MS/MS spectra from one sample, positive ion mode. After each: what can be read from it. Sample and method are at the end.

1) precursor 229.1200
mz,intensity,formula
90.9773,20,
95.0610,13,C5H7N2+
109.0765,12,C6H9N2+
110.0717,16,C5H8N3+
120.0560,12,C6H6N3+
122.0717,18,C6H8N3+
134.0714,16,C7H8N3+ loss of C4H5N3
136.0871,11,C7H10N3+ loss of C4H3N3
146.0714,23,C8H8N3+ loss of C3H5N3
147.0667,25,C7H7N4+ loss of C4H6N2
148.0867,28,C8H10N3+ loss of C3H3N3
149.0823,15,C7H9N4+ loss of C4H4N2
160.0869,16,C9H10N3+ loss of C2H3N3
161.0822,27,C8H9N4+ loss of C3H4N2
162.1028,11,C9H12N3+ loss of C2HN3
173.0822,11,C9H9N4+ loss of C2H4N2
186.1025,11,
187.0980,58,C10H11N4+ loss of CH2N2
188.0924,47,
189.1004,18,
189.1139,18,C10H13N4+ loss of CN2
190.1217,11,
201.1138,17,
202.1090,26,C10H12N5+ loss of HCN
203.1290,12,
212.0936,13,C11H10N5+ loss of NH3
213.1145,14,
229.1200,100,C11H13N6+ (precursor)
Result: Best ion formula, uncertain: C11H13N6+. The call may need more than this one scan. It comes off at 615 s.

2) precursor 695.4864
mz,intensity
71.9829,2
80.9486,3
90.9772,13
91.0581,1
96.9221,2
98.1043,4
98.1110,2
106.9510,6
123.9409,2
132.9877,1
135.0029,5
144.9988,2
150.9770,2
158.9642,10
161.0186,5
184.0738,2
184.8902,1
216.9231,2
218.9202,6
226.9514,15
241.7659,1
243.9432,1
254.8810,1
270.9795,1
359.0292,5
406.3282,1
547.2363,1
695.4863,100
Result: Ion formula C41H68NaO7+; adduct and structure open. This scan alone may not settle the call. It comes off at 615 s.

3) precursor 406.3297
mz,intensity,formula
360.3240,100,C22H43NNaO+ loss of CH2O2
361.3275,19,
406.3296,22,C23H45NNaO3+ (precursor)
Result: Best ion formula, uncertain: C23H45NNaO3+. This scan alone may not settle the call. It comes off at 616 s.
Possible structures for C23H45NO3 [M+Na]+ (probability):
Serinolamide A, CCCCCCCCCCCCCC=CCCC(=O)N(C)C(CO)COC, p=21%
11-(dodecanoylamino)undecanoic acid, CCCCCCCCCCCC(=O)NCCCCCCCCCCC(=O)O, p=3%
not listed, p=76%

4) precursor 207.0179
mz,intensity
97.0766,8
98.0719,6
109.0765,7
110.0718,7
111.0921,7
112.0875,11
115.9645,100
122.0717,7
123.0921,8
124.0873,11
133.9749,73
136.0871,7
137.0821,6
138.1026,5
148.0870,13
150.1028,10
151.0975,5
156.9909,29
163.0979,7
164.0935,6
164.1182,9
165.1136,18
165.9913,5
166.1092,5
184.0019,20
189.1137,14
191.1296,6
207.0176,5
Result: Not annotated. It comes off at 617 s.

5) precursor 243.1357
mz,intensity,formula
90.9773,25,
95.0609,14,C5H7N2+
97.0765,11,C5H9N2+
106.9511,32,
107.9673,63,
109.0766,15,C6H9N2+
110.0718,17,C5H8N3+
122.0716,13,C6H8N3+
134.0715,19,C7H8N3+
136.0871,19,C7H10N3+
148.0870,13,C8H10N3+ loss of C4H5N3
149.0824,13,C7H9N4+ loss of C5H6N2
158.0714,13,C9H8N3+ loss of C3H7N3
160.0870,22,C9H10N3+ loss of C3H5N3
161.0823,35,C8H9N4+ loss of C4H6N2
162.1028,14,C9H12N3+ loss of C3H3N3
163.0979,14,C8H11N4+ loss of C4H4N2
173.0822,11,C9H9N4+ loss of C3H6N2
175.0979,25,C9H11N4+ loss of C3H4N2
199.0982,11,C11H11N4+ loss of CH4N2
200.0928,19,
201.1137,39,C11H13N4+ loss of CH2N2
202.1088,57,C10H12N5+ loss of C2H3N
203.1175,14,C10H13N5+•
215.1292,11,
216.1248,21,C11H14N5+ loss of HCN
226.1091,21,C12H12N5+ loss of NH3
243.1375,100,C12H15N6+ (precursor)
Result: Best ion formula, uncertain: C12H15N6+. Another ion of the same compound would help confirm this. It comes off at 617 s.

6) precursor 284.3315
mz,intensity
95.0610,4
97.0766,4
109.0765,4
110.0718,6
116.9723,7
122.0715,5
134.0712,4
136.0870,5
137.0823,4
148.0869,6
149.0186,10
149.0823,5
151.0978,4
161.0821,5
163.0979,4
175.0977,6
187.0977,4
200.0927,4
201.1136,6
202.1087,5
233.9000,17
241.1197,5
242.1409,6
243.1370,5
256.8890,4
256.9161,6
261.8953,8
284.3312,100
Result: No confident match or formula. It comes off at 618 s.

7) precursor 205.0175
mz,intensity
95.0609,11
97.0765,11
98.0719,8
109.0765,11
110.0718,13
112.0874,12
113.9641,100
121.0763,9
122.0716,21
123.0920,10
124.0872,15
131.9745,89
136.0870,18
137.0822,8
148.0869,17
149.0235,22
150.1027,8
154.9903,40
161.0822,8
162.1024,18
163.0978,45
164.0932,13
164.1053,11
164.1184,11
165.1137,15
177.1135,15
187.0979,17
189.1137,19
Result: Reads as iron adduct ion (FeC7H9N4+). This scan alone may not settle the call. It comes off at 618 s.

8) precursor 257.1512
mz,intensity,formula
95.0610,31,C5H7N2+
109.0765,34,C6H9N2+
110.0717,46,C5H8N3+
120.9875,38,
122.0716,37,C6H8N3+
124.0872,25,C6H10N3+
134.0714,36,C7H8N3+
136.0871,41,C7H10N3+
137.0823,27,C6H9N4+
148.0869,46,C8H10N3+
149.0823,43,C7H9N4+
161.0820,27,C8H9N4+ loss of C5H8N2
163.0976,30,C8H11N4+ loss of C5H6N2
173.0821,39,C9H9N4+ loss of C4H8N2
174.1024,29,C10H12N3+ loss of C3H5N3
175.0981,72,C9H11N4+ loss of C4H6N2
176.0929,36,C8H10N5+ loss of C5H7N
187.0980,26,C10H11N4+ loss of C3H6N2
188.0928,33,
189.1138,28,C10H13N4+ loss of C3H4N2
199.0978,29,C11H11N4+ loss of C2H6N2
214.1090,65,C11H12N5+ loss of C2H5N
215.1050,47,C10H11N6+ loss of C3H6
215.1293,39,C12H15N4+ loss of CH2N2
216.1272,55,
230.1407,26,C12H16N5+ loss of HCN
240.1248,33,C13H14N5+ loss of NH3
257.1517,100,C13H17N6+ (precursor)
Result: Best ion formula, uncertain: C13H17N6+. Another ion of the same compound would help confirm this. It comes off at 619 s.

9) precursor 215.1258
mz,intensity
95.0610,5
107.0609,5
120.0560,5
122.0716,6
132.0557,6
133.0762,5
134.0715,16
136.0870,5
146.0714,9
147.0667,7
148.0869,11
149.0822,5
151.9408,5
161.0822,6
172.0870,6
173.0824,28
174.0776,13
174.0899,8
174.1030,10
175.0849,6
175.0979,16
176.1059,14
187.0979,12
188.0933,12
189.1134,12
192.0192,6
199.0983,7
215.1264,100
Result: Fragments with one fitting formula: 148.0869 C8H10N3+, 136.0870 C7H10N3+, 134.0715 C7H8N3+, 133.0762 C8H9N2+, 122.0716 C6H8N3+, 120.0560 C6H6N3+, 107.0609 C6H7N2+, 95.0610 C5H7N2+. It comes off at 620 s.

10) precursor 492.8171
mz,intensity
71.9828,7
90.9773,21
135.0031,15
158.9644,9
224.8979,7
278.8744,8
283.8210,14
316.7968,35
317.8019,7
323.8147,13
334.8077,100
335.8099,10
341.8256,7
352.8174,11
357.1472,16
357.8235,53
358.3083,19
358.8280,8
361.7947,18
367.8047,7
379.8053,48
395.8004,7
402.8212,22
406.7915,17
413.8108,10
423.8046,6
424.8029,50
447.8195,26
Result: Reads as inorganic or metal-containing ion. It comes off at 620 s.

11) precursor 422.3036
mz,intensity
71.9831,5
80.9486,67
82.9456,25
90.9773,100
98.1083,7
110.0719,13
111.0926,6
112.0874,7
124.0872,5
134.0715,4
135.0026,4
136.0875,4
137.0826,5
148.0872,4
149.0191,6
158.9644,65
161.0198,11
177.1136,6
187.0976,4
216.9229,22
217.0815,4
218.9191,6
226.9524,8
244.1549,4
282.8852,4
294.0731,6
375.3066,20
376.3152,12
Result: Fragments with one fitting formula: 124.0872 C6H10N3+, 111.0926 C6H11N2+. It comes off at 622 s.

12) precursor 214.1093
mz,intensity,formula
81.0455,6,C4H5N2+
95.0611,6,C5H7N2+
120.0560,7,C6H6N3+ loss of C5H6N2
122.0716,7,C6H8N3+ loss of C5H4N2
132.0559,12,C7H6N3+ loss of C4H6N2
133.0762,6,C8H9N2+ loss of C3H3N3
134.0715,8,C7H8N3+ loss of C4H4N2
136.0746,7,C6H8N4+•
146.0715,15,C8H8N3+ loss of C3H4N2
147.0666,13,C7H7N4+ loss of C4H5N
148.0869,7,C8H10N3+ loss of C3H2N2
149.9404,5,
160.0871,6,C9H10N3+ loss of C2H2N2
161.0823,8,C8H9N4+ loss of C3H3N
172.0870,19,C10H10N3+ loss of CH2N2
173.0824,43,C9H9N4+ loss of C2H3N
174.0775,20,C8H8N5+ loss of C3H4
174.0901,16,C9H10N4+•
174.1030,7,C10H12N3+ loss of CN2
175.0852,10,C8H9N5+•
175.1099,6,
186.0773,7,C9H8N5+ loss of C2H4
186.1032,6,
187.0982,25,C10H11N4+ loss of HCN
188.0934,21,C9H10N5+ loss of C2H2
192.0195,12,
197.0826,8,C11H9N4+ loss of NH3
214.1090,100,C11H12N5+ (precursor)
Result: Best ion formula, uncertain: C11H12N5+. The call may need more than this one scan. It comes off at 622 s.

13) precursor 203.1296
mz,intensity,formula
81.0455,7,C4H5N2+
83.0611,7,C4H7N2+
95.0610,12,C5H7N2+
110.0718,11,C5H8N3+ loss of C6H7N
120.0561,18,C6H6N3+ loss of C5H9N
121.0764,11,C7H9N2+ loss of C4H6N2
122.0717,19,C6H8N3+ loss of C5H7N
124.0874,7,C6H10N3+ loss of C5H5N
134.0715,19,C7H8N3+ loss of C4H7N
135.0667,13,C6H7N4+ loss of C5H8
136.0871,19,C7H10N3+ loss of C4H5N
137.0823,7,C6H9N4+ loss of C5H6
146.0714,8,C8H8N3+ loss of C3H7N
148.0870,9,C8H10N3+ loss of C3H5N
149.0822,7,C7H9N4+ loss of C4H6
160.0871,15,C9H10N3+ loss of C2H5N
161.0824,100,C8H9N4+ loss of C3H6
162.0777,13,
162.0895,27,
162.1029,21,C9H12N3+ loss of C2H3N
163.0981,34,C8H11N4+ loss of C3H4
164.1058,13,C8H12N4+•
175.0981,29,C9H11N4+ loss of C2H4
177.1136,13,
179.0931,11,
186.1027,7,C11H12N3+ loss of NH3
187.0984,19,C10H11N4+ loss of CH4
203.1293,50,C11H15N4+ (precursor)
Result: Best ion formula, uncertain: C11H15N4+. The call may need more than this one scan. It comes off at 622 s.

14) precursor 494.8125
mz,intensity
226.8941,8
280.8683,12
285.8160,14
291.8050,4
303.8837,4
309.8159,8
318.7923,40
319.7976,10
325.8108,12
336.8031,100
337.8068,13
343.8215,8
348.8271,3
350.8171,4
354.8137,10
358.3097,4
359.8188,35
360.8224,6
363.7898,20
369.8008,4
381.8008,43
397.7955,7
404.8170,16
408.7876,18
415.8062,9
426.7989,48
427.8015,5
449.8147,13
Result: Reads as inorganic or metal-containing ion. It comes off at 623 s.

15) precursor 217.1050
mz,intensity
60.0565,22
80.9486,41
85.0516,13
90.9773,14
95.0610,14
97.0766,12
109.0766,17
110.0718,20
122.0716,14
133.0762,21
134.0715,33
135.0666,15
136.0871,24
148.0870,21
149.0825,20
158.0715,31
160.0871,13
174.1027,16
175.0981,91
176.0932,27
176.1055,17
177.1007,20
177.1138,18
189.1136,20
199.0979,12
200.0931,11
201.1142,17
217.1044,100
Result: Fragments with one fitting formula: 148.0870 C8H10N3+, 136.0871 C7H10N3+, 134.0715 C7H8N3+, 133.0762 C8H9N2+, 122.0716 C6H8N3+, 109.0766 C6H9N2+, 97.0766 C5H9N2+, 95.0610 C5H7N2+. It comes off at 623 s.

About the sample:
Source: Mus musculus
Acquired on: Q Exactive Plus
Treatment: acetamiprid
Strain: Neuro-2a
Material: cells
Data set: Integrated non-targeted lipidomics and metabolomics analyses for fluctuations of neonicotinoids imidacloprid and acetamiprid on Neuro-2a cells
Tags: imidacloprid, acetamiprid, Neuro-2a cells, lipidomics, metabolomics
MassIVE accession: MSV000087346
